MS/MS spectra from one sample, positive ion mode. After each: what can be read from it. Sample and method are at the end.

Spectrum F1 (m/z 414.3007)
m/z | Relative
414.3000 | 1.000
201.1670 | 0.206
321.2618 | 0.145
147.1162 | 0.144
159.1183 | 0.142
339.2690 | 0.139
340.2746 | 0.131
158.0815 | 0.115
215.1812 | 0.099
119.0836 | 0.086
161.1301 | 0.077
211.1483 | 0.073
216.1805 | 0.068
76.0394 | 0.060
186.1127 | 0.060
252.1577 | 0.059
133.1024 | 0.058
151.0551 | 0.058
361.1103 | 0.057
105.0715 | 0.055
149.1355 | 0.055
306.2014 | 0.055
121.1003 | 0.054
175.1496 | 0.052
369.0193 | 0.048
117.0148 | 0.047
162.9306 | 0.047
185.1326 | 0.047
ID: Composition C26H40NO3+; not identified further. Possibly formed in the source. Retention 4.9 min.

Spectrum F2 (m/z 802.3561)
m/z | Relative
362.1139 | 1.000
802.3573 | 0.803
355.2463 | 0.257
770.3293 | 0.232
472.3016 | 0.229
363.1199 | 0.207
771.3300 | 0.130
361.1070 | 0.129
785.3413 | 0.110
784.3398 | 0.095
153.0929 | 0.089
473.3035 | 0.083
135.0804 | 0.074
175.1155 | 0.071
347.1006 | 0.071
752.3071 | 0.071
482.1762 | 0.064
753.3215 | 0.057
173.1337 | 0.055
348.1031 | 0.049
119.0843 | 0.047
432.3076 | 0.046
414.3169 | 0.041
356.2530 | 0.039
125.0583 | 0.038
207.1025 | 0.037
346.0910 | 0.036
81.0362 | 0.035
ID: Likely formula C43H51N3O12 ([M+H]+, ion C43H52N3O12+). Class: Macrolactams. This scan alone may not settle the call. Confidence 0.93. Retention 4.9 min.
Peaks: m/z 119.0843 C9H11+; m/z 135.0804 C9H11O+; m/z 347.1006 C20H15N2O4+; m/z 355.2463 C20H35O5+; m/z 362.1139 C20H16N3O4+; m/z 414.3169 C30H40N+; m/z 482.1762 C21H28N3O10+; m/z 770.3293 C42H48N3O11+; m/z 771.3300 C42H49N3O11+•; m/z 784.3398 C43H50N3O11+; m/z 802.3573 precursor
Candidates for C43H51N3O12 [M+H]+, with the chance of each: COC1C=COC2(C)Oc3c(C)c(O)c4c(O)c(c5c(nc6cc(C)ccn65)c4c3C2=O)NC(=O)C(CO)=CC=CC(C)C(O)C(C)C(O)C(C)C(OC(C)=O)C1C 0.06; COC1C=COC2(C)Oc3c(C)c(O)c4c(O)c(c5c(nc6cc(C)ccn65)c4c3C2=O)NC(=O)C(C)=CC=CC(CO)C(O)C(C)C(O)C(C)C(OC(C)=O)C1C 0.05; COC1C=COC2(C)Oc3c(C)c(O)c4c(O)c(c5c(nc6cc(C)ccn65)c4c3C2=O)NC(=O)C(C)=CC=CC(C)(O)C(O)C(C)C(O)C(C)C(OC(C)=O)C1C (in silico) 0.03; something else 0.86

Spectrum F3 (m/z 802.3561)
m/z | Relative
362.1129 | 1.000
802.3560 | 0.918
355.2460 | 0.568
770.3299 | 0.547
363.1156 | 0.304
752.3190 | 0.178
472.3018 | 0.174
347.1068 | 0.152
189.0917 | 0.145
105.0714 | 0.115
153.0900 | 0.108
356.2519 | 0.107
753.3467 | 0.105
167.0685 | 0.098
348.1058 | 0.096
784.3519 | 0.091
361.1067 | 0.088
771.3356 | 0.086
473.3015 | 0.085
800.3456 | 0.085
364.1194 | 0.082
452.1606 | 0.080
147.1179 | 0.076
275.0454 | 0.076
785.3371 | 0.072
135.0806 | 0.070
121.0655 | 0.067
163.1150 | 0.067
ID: Likely formula C43H51N3O12 ([M+H]+, ion C43H52N3O12+). Class: Macrolactams. Confidence 0.79. Retention 4.9 min.
Peaks: m/z 121.0655 C8H9O+; m/z 135.0806 C9H11O+; m/z 153.0900 C9H13O2+; m/z 189.0917 C12H13O2+; m/z 348.1058 C17H18NO7+; m/z 355.2460 C20H35O5+; m/z 362.1129 C20H16N3O4+; m/z 452.1606 C27H22N3O4+; m/z 752.3190 C42H46N3O10+; m/z 770.3299 C42H48N3O11+; m/z 802.3560 precursor
Candidates for C43H51N3O12 [M+H]+, with the chance of each: COC1C=COC2(C)Oc3c(C)c(O)c4c(O)c(c5c(nc6cc(C)ccn65)c4c3C2=O)NC(=O)C(CO)=CC=CC(C)C(O)C(C)C(O)C(C)C(OC(C)=O)C1C 0.20; COC1C=COC2(C)Oc3c(C)c(O)c4c(O)c(c5c(nc6cc(C)ccn65)c4c3C2=O)NC(=O)C(C)=CC=CC(C)C(O)C(CO)C(O)C(C)C(OC(C)=O)C1C 0.08; COC1C=COC2(C)Oc3c(C)c(O)c4c(O)c(c5c(nc6cc(C)ccn65)c4c3C2=O)NC(=O)C(C)=CC=CC(C)C(O)C(C)C(O)C(C)C(O)(OC(C)=O)C1C 0.04; COC1C=COC2(C)Oc3c(C)c(O)c4c(O)c(c(C=Nc5ccccn5)c(O)c4c3C2=O)NC(=O)C(C)=CC=CC(C)C(O)C(C)C(O)C(C)C(OC(C)=O)C1C 0.04; COC1C=COC2(C)Oc3c(C)c(O)c4c(O)c(c5c(nc6cc(C)ccn65)c4c3C2=O)NC(=O)C2(C)OC2C=CC(C)C(O)C(C)C(O)C(C)C(OC(C)=O)C1C 0.04; something else 0.60

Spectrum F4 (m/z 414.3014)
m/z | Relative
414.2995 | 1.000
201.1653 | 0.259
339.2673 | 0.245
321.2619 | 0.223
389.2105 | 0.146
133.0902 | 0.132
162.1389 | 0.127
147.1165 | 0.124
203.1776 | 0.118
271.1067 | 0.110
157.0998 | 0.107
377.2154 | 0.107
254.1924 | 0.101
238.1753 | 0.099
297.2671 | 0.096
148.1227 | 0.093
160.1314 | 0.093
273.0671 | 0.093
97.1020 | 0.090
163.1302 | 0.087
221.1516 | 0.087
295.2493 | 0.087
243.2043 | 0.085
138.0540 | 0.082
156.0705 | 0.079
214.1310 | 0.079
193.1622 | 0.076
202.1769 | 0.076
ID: Tentative composition C26H40NO3+. This scan alone may not settle the call. Retention 4.9 min.

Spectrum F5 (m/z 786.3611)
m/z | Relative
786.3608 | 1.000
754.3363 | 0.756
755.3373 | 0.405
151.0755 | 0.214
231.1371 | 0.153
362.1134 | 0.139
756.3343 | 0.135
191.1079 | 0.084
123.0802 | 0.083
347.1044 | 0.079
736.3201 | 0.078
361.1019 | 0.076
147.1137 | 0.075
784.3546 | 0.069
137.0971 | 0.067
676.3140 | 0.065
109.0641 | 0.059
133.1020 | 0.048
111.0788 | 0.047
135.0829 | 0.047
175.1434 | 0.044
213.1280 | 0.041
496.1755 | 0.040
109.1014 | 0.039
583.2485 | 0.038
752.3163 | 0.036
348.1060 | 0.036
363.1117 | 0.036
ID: Likely Rifaximin, COC1C=COC2(C)Oc3c(C)c(O)c4c(O)c(c5c(nc6cc(C)ccn65)c4c3C2=O)NC(=O)C(C)=CC=CC(C)C(O)C(C)C(O)C(C)C(OC(C)=O)C1C or a close isomer (C43H51N3O11, [M+H]+). Class: Macrolactams. Confidence 0.89. Retention 4.9 min.
Peaks: m/z 109.0641 C7H9O+; m/z 109.1014 C8H13+; m/z 123.0802 C8H11O+; m/z 151.0755 C9H11O2+; m/z 175.1434 C8H19N2O2+; m/z 213.1280 C15H17O+; m/z 231.1371 C15H19O2+; m/z 362.1134 C20H16N3O4+; m/z 363.1117 C24H15N2O2+; m/z 496.1755 C30H26NO6+; m/z 736.3201 C42H46N3O9+; m/z 752.3163 C42H46N3O10+; m/z 754.3363 C42H48N3O10+; m/z 755.3373 C42H49N3O10+•; m/z 786.3608 precursor
Candidates for C43H51N3O11 [M+H]+, with the chance of each: Rifaximin, COC1C=COC2(C)Oc3c(C)c(O)c4c(O)c(c5c(nc6cc(C)ccn65)c4c3C2=O)NC(=O)C(C)=CC=CC(C)C(O)C(C)C(O)C(C)C(OC(C)=O)C1C 0.35; COC1C=COC2(C)Oc3c(C)c(O)c4c(c3C2=O)C(N)=C(Nc2ccccc2)C(=NC(=O)C(C)=CC=CC(C)C(O)C(C)C(O)C(C)C(OC(C)=O)C1C)C4=O 0.09; COC1C=COC2(C)Oc3c(C)c(O)c4c(O)c(c5c(nc6c(C)cccn65)c4c3C2=O)NC(=O)C(C)=CC=CC(C)C(O)C(C)C(O)C(C)C(OC(C)=O)C1C 0.09; COC1C=COC2(C)Oc3c(C)c(O)c4c(O)c(c5c(nc6ccc(C)cn65)c4c3C2=O)NC(=O)C(C)=CC=CC(C)C(O)C(C)C(O)C(C)C(OC(C)=O)C1C 0.08; COC(=O)C1C(C)C(OC)C=COC2(C)Oc3c(C)c(O)c4c(O)c(c5c(nc6cc(C)ccn65)c4c3C2=O)NC(=O)C(C)=CC=CC(C)C(O)C(C)C(O)C1C 0.06; something else 0.33

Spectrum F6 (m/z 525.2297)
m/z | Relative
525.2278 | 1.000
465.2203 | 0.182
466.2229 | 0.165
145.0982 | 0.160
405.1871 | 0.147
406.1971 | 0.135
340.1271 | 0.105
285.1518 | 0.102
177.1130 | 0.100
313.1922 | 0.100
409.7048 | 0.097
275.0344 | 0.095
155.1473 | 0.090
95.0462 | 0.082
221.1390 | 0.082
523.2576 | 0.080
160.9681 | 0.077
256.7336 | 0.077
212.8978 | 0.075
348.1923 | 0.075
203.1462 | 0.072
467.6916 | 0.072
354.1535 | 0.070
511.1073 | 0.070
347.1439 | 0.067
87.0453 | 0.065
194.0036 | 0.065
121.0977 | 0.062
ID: Tentative composition C24H38NaO11+. This scan alone may not settle the call. Retention 4.9 min.

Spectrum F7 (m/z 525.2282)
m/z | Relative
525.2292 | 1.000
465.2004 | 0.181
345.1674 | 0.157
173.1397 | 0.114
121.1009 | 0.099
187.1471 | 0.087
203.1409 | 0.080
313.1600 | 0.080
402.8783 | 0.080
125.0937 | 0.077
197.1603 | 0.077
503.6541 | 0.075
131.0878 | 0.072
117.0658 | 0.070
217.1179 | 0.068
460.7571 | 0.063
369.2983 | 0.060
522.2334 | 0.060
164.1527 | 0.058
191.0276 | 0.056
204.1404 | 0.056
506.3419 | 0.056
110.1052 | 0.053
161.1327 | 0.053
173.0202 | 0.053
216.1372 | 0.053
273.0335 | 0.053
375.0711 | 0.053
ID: Tentative composition C24H38NaO11+. This scan alone may not settle the call. Retention 5.0 min.

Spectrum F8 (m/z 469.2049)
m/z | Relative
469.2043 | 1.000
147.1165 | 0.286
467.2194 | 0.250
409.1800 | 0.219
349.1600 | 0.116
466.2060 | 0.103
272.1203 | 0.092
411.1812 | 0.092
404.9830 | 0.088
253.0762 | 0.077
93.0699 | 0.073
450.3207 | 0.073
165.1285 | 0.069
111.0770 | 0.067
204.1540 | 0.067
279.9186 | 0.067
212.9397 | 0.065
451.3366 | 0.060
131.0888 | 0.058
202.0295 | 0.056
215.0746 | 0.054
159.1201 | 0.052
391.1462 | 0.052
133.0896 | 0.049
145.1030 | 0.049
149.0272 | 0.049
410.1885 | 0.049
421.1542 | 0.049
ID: Composition C21H34NaO10+; not identified further. This scan alone may not settle the call. Retention 5.0 min.

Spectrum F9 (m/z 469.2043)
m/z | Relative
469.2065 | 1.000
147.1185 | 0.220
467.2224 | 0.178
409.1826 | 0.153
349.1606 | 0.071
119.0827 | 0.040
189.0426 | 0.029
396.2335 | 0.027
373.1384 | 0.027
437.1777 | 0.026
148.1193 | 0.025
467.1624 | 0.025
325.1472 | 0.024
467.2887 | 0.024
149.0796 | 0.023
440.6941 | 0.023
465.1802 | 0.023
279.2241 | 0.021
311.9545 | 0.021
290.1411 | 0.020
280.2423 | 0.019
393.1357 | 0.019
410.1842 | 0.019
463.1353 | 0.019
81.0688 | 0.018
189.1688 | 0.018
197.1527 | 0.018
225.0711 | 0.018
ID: Tentative composition C21H34NaO10+. Retention 5.0 min.

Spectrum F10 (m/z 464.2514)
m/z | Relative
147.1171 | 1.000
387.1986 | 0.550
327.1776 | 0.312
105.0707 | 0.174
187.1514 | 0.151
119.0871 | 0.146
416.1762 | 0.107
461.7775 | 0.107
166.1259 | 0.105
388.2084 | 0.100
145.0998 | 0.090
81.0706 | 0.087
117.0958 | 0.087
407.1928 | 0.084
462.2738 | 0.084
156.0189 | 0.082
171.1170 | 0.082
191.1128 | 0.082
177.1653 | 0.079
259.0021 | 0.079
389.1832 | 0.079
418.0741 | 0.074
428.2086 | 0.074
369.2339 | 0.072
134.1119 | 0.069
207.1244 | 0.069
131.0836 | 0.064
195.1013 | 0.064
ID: Likely formula C21H34O10 ([M+NH4]+, ion C21H38NO10+). This scan alone may not settle the call. Confidence 0.74. Retention 5.0 min.
Peaks: m/z 81.0706 C6H9+; m/z 105.0707 C8H9+; m/z 147.1171 C11H15+; m/z 171.1170 C13H15+; m/z 195.1013 C11H15O3+; m/z 327.1776 C17H27O6+; m/z 387.1986 C19H31O8+

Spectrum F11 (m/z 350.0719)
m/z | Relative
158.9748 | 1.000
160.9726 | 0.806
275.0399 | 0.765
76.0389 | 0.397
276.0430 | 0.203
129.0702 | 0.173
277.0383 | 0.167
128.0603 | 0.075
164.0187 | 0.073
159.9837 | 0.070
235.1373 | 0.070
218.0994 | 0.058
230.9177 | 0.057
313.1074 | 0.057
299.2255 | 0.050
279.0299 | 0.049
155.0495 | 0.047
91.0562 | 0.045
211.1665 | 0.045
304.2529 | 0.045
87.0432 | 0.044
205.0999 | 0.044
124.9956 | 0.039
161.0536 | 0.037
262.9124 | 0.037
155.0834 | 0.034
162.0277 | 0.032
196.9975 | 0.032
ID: Losses from the precursor: C2H5NO2 to 275.0399. Low-mass fragments fit 129.0702 C10H9+, 76.0389 C2H6NO2+. Retention 5.0 min.

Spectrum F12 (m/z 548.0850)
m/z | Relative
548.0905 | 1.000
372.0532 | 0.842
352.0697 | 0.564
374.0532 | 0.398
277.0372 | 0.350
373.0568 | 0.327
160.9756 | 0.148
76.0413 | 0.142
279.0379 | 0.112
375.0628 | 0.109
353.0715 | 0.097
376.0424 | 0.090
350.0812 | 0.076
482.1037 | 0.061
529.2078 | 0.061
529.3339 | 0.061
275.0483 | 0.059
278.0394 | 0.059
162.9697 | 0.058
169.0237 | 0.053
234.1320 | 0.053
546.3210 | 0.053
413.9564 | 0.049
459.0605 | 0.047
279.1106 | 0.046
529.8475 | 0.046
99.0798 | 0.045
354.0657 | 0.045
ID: Losses from the precursor: C6H8O6 to 372.0532. Low-mass fragments fit 169.0237 C6H5N2O4+. Retention 5.0 min.

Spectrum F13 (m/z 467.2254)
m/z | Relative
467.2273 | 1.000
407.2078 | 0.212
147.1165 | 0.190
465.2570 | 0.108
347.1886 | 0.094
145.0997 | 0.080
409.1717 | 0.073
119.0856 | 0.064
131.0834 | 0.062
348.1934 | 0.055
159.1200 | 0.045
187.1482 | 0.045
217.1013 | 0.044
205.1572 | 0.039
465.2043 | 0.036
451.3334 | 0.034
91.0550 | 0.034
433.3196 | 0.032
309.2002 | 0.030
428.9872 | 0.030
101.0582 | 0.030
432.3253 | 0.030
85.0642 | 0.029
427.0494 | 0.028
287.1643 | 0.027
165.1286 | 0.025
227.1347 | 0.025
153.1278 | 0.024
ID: Tentative composition C22H36NaO9+. This scan alone may not settle the call. Retention 5.0 min.

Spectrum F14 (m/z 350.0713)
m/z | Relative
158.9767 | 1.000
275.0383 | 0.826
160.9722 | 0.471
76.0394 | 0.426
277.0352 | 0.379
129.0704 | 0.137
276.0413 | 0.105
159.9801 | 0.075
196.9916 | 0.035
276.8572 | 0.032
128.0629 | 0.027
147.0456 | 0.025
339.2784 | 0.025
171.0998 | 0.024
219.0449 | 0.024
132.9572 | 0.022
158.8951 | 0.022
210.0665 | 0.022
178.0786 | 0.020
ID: [M+H]+ of C18H17Cl2NO2; a weak lead is COC(=O)NC1CCC(c2ccc(Cl)c(Cl)c2)c2ccccc21 or something close to it. Confidence 0.50. Retention 5.1 min.
Peaks: m/z 76.0394 C2H6NO2+; m/z 129.0704 C10H9+; m/z 158.9767 C7H5Cl2+; m/z 275.0383 C16H13Cl2+
Candidates for C18H17Cl2NO2 [M+H]+, with the chance of each: COC(=O)NC1CCC(c2ccc(Cl)c(Cl)c2)c2ccccc21 0.15; CN(C(=O)O)C1CCC(c2ccc(Cl)c(Cl)c2)c2ccccc21 (in silico) 0.07; something else 0.78

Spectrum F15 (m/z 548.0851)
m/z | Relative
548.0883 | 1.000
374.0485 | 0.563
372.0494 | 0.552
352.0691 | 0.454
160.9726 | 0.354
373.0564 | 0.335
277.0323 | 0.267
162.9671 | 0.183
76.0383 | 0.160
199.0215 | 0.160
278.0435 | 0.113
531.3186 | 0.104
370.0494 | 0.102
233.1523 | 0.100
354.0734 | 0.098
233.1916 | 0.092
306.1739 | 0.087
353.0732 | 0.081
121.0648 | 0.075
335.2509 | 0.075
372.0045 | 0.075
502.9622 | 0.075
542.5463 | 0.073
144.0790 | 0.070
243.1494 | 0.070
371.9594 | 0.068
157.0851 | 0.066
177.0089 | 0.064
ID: Low-mass fragments fit 121.0648 C8H9O+, 76.0383 C2H6NO2+. Retention 5.1 min.

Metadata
Organism or sample type: Homo sapiens
MS platform: maXis impact HD
Extract: 90% ethanol-water
Method: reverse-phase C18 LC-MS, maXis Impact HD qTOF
Material: stool (fecal swab)
Data set: American Gut Phase 1 - Metabolomics
Keywords: human, stool, fecal, metabolome
